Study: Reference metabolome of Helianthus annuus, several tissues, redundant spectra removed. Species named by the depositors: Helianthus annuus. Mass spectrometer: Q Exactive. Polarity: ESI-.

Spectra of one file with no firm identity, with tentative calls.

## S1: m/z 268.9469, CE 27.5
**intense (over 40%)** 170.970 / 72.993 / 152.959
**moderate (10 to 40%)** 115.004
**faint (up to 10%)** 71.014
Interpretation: Mass differences fit H3PO4 to 170.970. Candidate ion formulas, none certain: C6H6ClN2O4S2- (91% of fragment height). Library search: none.

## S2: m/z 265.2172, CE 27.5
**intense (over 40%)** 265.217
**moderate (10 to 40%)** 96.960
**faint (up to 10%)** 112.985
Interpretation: Tentative composition C17H29O2-.

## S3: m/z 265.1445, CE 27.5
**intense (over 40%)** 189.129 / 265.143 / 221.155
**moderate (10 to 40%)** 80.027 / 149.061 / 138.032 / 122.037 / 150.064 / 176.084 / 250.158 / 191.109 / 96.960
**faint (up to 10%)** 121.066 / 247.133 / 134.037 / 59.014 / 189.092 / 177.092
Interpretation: Mass differences fit CO2 to 221.155. Small ions: 121.066 C8H9O-, 59.014 C2H3O2-. No formula scored well. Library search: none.

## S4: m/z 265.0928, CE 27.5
**intense (over 40%)** 133.051 [C5H9O4-]
**moderate (10 to 40%)** 71.014 [C3H3O2-] / 87.009 [C3H3O3-]
**faint (up to 10%)** 101.024 [C4H5O3-] / 59.014 [C2H3O2-] / 89.024 [C3H5O3-] / 85.030 [C4H5O2-]
Interpretation: C10H17O8-; most likely C10H18O8 as [M-H]-. No structure assigned.

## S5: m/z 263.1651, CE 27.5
**intense (over 40%)** 248.142 / 149.061 [C9H9O2-]
**moderate (10 to 40%)** 134.037 [C8H6O2-•] / 263.165 [precursor] / 190.100 [C12H14O2-•]
**faint (up to 10%)** 189.092 [C12H13O2- (C4H10O lost)] / 249.144 / 175.077 [C11H11O2- (C5H12O lost)] / 135.045 [C8H7O2-]
Interpretation: C16H23O3-; most likely C16H24O3 as [M-H]-. No structure assigned.

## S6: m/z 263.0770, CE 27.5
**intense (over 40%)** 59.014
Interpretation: Small ions: 59.014 C2H3O2-. Candidate ion formulas, none certain: C10H15O8- (55% of fragment height). The first would be C10H16O8 as [M-H]-. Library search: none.

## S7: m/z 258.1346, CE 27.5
**intense (over 40%)** 198.113 [C10H16NO3- (C2H4O2 lost)] / 216.124 [C10H18NO4- (C2H2O lost)]
**moderate (10 to 40%)** 170.119 [C9H16NO2- (C3H4O3 lost)] / 59.014 [C2H3O2-] / 85.030 [C4H5O2-] / 142.124 [C8H16NO-]
**faint (up to 10%)** 154.124 [C9H16NO-] / 155.108 [C9H15O2-] / 168.103 [C9H14NO2- (C3H6O3 lost)] / 199.117 / 258.133 [precursor]
Interpretation: Tentative composition C12H20NO5-.

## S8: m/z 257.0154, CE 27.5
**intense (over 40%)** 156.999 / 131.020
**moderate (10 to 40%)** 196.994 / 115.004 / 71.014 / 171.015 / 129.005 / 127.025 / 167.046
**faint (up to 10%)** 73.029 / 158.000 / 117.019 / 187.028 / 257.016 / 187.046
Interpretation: Mass differences fit C2H4O2 to 196.994, C3H2O3 to 171.015. No formula scored well. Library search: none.

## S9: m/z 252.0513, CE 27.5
**intense (over 40%)** 96.960 / 160.040 [C9H6NO2- (C2H4O4 lost)] / 190.051 [C10H8NO3- (CH2O3 lost)] / 72.993 [C2HO3-] / 252.051 [precursor] / 147.033 [C8H5NO2-•] / 162.056 [C9H8NO2- (C2H2O4 lost)]
**moderate (10 to 40%)** 144.046 [C9H6NO-] / 136.041 [C7H6NO2-] / 234.040 / 206.046 [C10H8NO4- (CH2O2 lost)] / 108.045 [C6H6NO-] / 59.014 [C2H3O2-] / 134.061 [C8H8NO-]
**faint (up to 10%)** 146.025 / 150.056 [C8H8NO2-] / 154.975 / 188.035 [C10H6NO3- (CH2O2 + H2O lost)]
Interpretation: Ion formula C11H10NO6-; adduct and structure open.

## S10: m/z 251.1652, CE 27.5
**intense (over 40%)** 251.165 [precursor]
**faint (up to 10%)** 205.159 / 209.119 [C12H17O3- (C3H6 lost)] / 59.014 [C2H3O2-] / 60.993 [CHO3-] / 85.029 [C4H5O2-] / 163.113 [C11H15O- (C4H8O2 lost)] / 191.108 [C12H15O2- (C3H8O lost)] / 191.144 / 233.155 [C15H21O2- (H2O lost)] / 71.014 [C3H3O2-] / 83.050 [C5H7O-] / 101.024 [C4H5O3-] / 147.082 [C10H11O-] / 207.175 [C14H23O- (CO2 lost)] / 147.118 [C11H15-]
Interpretation: Ion formula C15H23O3-; adduct and structure open.

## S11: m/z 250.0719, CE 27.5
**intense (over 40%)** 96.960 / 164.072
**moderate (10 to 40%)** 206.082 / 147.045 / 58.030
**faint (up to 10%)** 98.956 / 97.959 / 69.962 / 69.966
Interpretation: C12H12NO5-; most likely C12H13NO5 as [M-H]-. No structure assigned.

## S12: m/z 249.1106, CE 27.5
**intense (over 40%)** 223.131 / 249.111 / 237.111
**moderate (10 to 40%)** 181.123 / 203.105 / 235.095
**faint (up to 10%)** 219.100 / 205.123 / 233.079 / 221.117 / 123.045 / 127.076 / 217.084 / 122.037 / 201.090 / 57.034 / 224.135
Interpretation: Mass differences fit CH2O2 to 203.105. Small ions: 123.045 C7H7O2-. No formula scored well. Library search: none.

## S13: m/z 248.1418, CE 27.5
**intense (over 40%)** 248.142 [precursor] / 149.061 [C9H9O2- (C4H9N3 lost)]
**moderate (10 to 40%)** 135.045 [C8H7O2-] / 150.069 [C9H10O2-•] / 148.053 / 134.037
**faint (up to 10%)** 163.076 [C10H11O2- (C3H7N3 lost)] / 189.092 [C12H13O2- (CH5N3 lost)] / 122.037
Interpretation: Tentative composition C13H18N3O2-.

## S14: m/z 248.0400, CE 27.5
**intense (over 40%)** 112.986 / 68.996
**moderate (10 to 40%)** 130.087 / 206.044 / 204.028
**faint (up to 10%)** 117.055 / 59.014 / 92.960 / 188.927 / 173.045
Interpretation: Small ions: 59.014 C2H3O2-. No formula scored well. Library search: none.

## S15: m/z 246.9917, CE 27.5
**intense (over 40%)** 167.035 [C8H7O4- (SO3 lost)] / 152.011 [C7H4O4-•]
**moderate (10 to 40%)** 246.992 [precursor]
**faint (up to 10%)** 96.960 [HO4S-]
Interpretation: [M-H]- of C8H8O7S; probably vanillic acid sulfateacid lactone, COc1cc(C(=O)O)ccc1OS(=O)(=O)O or a near isomer. Likely class: Benzene and substituted derivatives.
Ranked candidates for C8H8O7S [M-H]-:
vanillic acid sulfateacid lactone, COc1cc(C(=O)O)ccc1OS(=O)(=O)O, p=0.44
4-methoxy-3-(sulfooxy)benzoic acid, COc1ccc(C(=O)O)cc1OS(=O)(=O)O, p=0.10
other, p=0.46

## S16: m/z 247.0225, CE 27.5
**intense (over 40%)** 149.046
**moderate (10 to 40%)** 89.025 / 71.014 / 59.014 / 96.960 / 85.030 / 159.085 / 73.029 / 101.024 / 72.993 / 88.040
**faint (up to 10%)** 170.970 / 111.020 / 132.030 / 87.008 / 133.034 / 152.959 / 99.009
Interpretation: Mass differences fit H3PO4 to 149.046. Candidate ion formulas, none certain: C5H12O9P- (59% of fragment height). The first would be C5H13O9P as [M-H]-. Under C5H12O9P-: assigned ions: 170.970 C2H4O7P-, 152.959 C2H2O6P-, 149.046 C5H9O5-, 101.024 C4H5O3-, 99.009 C4H3O3-, 89.025 C3H5O3-, 87.008 C3H3O3-, 85.030 C4H5O2-, 73.029 C3H5O2-, 72.993 C2HO3-, 71.014 C3H3O2-, 59.014 C2H3O2-. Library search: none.

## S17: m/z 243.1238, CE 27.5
**intense (over 40%)** 243.124 [precursor] / 225.113 [C12H17O4- (H2O lost)]
**moderate (10 to 40%)** 207.103 [C12H15O3- (2 H2O lost)] / 199.134 [C11H19O3- (CO2 lost)] / 181.123 [C11H17O2- (CH2O3 lost)] / 163.040 [C9H7O3- (C3H12O2 lost)] / 99.009 [C4H3O3-] / 135.045
**faint (up to 10%)** 163.113 [C11H15O- (CH4O4 lost)] / 125.097 [C8H13O-] / 226.116 / 97.029 [C5H5O2-] / 71.050 [C4H7O-]
Interpretation: Tentatively 4-Oxododecanedioic acid, O=C(O)CCCCCCCC(=O)CCC(=O)O (C12H20O5, [M-H]-).
Ranked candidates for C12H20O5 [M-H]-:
4-Oxododecanedioic acid, O=C(O)CCCCCCCC(=O)CCC(=O)O, p=0.69
2,3,5,5-tetramethyl-4-oxooctanedioic acid, CC(C(=O)O)C(C)C(=O)C(C)(C)CCC(=O)O, p=0.04
other, p=0.27

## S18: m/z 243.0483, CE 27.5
**intense (over 40%)** 151.994 [C7H4O2S-•] / 243.048 [precursor]
**moderate (10 to 40%)** 63.962 / 121.030 [C7H5O2-] / 110.991 [C5H3OS-] / 199.059 [C13H11S- (CO2 lost)] / 108.022 [C6H4O2-•] / 109.012 [C6H5S-]
**faint (up to 10%)** 108.004 / 137.007 [C7H5OS-] / 123.999 / 225.038 [C14H9OS- (H2O lost)]
Interpretation: Tentatively benzyl 2-sulfanylbenzoate, O=C(OCc1ccccc1)c1ccccc1S (C14H12O2S, [M-H]-). Likely class: Benzene and substituted derivatives.
Ranked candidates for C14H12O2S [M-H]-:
benzyl 2-sulfanylbenzoate, O=C(OCc1ccccc1)c1ccccc1S, p=0.62
benzyl 3-sulfanylbenzoate, O=C(OCc1ccccc1)c1cccc(S)c1, p=0.05
O=C(O)c1ccccc1SCc1ccccc1, p=0.03
other, p=0.30

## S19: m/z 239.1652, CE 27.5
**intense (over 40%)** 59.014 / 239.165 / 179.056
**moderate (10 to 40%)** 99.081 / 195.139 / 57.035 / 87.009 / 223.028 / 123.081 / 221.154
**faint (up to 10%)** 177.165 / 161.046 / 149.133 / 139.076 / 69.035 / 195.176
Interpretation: Mass differences fit H2O to 221.154. Small ions: 123.081 C8H11O-, 99.081 C6H11O-, 87.009 C3H3O3-, 59.014 C2H3O2-, 57.035 C3H5O-. No formula scored well. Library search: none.

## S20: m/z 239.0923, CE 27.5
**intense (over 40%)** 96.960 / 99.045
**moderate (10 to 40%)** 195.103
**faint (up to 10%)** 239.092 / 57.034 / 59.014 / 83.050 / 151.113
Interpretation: Tentative composition C12H15O5-. Much of the strong signal is not assigned to this ion.

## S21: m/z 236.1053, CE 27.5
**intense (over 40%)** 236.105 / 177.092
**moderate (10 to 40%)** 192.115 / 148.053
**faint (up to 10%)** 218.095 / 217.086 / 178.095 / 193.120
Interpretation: Mass differences fit H2O to 218.095, CO2 to 192.115. No formula scored well. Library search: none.

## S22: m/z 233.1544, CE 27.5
**intense (over 40%)** 233.154 [precursor]
**moderate (10 to 40%)** 215.108 / 149.061 [C9H9O2- (C6H12 lost)] / 218.131 [C14H18O2-•] / 122.037 [C7H6O2-•] / 173.097 [C12H13O- (C3H8O lost)] / 150.069 [C9H10O2-•]
**faint (up to 10%)** 135.045 [C8H7O2- (C7H14 lost)] / 197.097 / 57.034 [C3H5O-] / 203.108 [C13H15O2- (C2H6 lost)] / 162.069 [C10H10O2-•] / 175.113 [C12H15O- (C3H6O lost)] / 133.066 [C9H9O-] / 175.077 [C11H11O2- (C4H10 lost)] / 151.077 [C9H11O2- (C6H10 lost)] / 145.066 [C10H9O- (C5H12O lost)] / 215.141
Interpretation: Ion formula C15H21O2-; adduct and structure open.

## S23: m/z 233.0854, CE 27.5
**intense (over 40%)** 96.960 [HO4S-] / 233.085 [precursor]
**moderate (10 to 40%)** 215.108 / 173.097
**faint (up to 10%)** 203.108 / 57.034 [C3H5O-] / 197.097 / 145.066 [C10H9O- (H8O3S lost)] / 59.014 [C2H3O2-] / 161.097 / 185.097
Interpretation: Tentative composition C10H17O4S-.
Ranked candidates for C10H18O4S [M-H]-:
[(2E)-3,7-dimethylocta-2,6-dienyl] hydrogen sulfate, CC(C)=CCCC(C)=CCOS(=O)(=O)O, p=0.14
[(3E,7E)-deca-3,7-dienyl] hydrogen sulfate, CCC=CCCC=CCCOS(=O)(=O)O, p=0.10
deca-4,7-dien-1-yl hydrogen sulfate, CCC=CCC=CCCCOS(=O)(=O)O, p=0.09
other, p=0.67

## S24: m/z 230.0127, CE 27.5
**intense (over 40%)** 230.013 [precursor] / 79.957
**moderate (10 to 40%)** 150.056 [C8H8NO2- (*Nc1ccccc1C(=O)OC)] / 134.025 [C7H4NO2- (CH4O3S lost)]
**faint (up to 10%)** 197.987 [C7H4NO4S- (CH4O lost)] / 120.046 [C7H6NO-] / 92.051 [C6H6N-] / 135.033
Interpretation: Likely (2-methoxycarbonylphenyl)sulfamic acid, COC(=O)c1ccccc1NS(=O)(=O)O (C8H9NO5S, [M-H]-).
Ranked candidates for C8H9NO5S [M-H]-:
(2-methoxycarbonylphenyl)sulfamic acid, COC(=O)c1ccccc1NS(=O)(=O)O, p=0.80
other, p=0.20

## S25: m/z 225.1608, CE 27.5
**intense (over 40%)** 225.161 [precursor] / 83.050 [C5H7O-] / 96.960
**moderate (10 to 40%)** 145.087 / 81.035 [C5H5O-] / 207.150 [C12H19N2O- (H2O lost)]
**faint (up to 10%)** 99.082 [C6H11O-] / 154.124 [C9H16NO- (C3H5NO lost)]
Interpretation: C12H21N2O2-; most likely C12H22N2O2 as [M-H]-. No structure assigned.
